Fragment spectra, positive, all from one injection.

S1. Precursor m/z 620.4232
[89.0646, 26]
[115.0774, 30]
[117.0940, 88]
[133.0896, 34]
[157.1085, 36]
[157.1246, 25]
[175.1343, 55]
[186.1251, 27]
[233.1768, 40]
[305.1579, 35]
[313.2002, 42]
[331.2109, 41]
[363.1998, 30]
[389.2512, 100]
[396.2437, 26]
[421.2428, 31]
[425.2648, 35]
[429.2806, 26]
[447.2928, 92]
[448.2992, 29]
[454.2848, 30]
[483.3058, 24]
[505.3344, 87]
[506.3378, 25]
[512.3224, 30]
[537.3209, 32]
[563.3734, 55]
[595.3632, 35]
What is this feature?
No annotation. Retention 559 s.

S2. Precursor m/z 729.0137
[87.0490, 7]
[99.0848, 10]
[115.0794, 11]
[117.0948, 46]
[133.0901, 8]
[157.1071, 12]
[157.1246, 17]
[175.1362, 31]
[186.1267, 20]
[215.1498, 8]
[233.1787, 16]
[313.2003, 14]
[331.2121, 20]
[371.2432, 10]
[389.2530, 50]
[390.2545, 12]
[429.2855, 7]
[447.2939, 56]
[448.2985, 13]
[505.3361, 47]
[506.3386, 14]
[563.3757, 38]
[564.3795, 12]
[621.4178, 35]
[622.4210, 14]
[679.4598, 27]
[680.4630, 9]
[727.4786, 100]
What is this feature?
Unassigned. Retention 552 s.

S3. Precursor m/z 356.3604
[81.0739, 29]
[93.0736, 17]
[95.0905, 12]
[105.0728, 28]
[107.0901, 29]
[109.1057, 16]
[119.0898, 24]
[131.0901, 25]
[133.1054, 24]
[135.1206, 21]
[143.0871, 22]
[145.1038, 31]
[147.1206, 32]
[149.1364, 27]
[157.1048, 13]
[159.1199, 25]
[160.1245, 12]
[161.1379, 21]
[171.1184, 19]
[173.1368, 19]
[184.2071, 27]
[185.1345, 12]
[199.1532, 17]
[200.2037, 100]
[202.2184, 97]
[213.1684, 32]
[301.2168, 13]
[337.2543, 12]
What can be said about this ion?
Unknown. Retention 293 s.

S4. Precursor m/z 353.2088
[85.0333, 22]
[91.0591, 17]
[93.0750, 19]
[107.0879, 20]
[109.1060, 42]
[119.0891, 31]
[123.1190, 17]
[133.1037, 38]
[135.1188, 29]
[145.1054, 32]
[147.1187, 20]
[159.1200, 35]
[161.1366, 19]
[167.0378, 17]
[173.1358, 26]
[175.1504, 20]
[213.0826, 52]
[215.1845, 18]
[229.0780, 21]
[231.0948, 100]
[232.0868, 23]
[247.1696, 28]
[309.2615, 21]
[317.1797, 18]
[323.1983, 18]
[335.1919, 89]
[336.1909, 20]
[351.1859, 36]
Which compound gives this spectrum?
Mass differences fit CH2O to 323.1983. Retention 351 s.

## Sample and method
Sample origin: Mus musculus
Acquired on: impact
Time: day 14 post-infection
Health: healthy
Method: LC-MS C18 positive ESI, maXis Impact
Material: feces
Latitude and longitude as deposited: 32.84 N, 117.26 W
Infection phase: post
Treatment: uninfected control
Extract: 50% methanol
MassIVE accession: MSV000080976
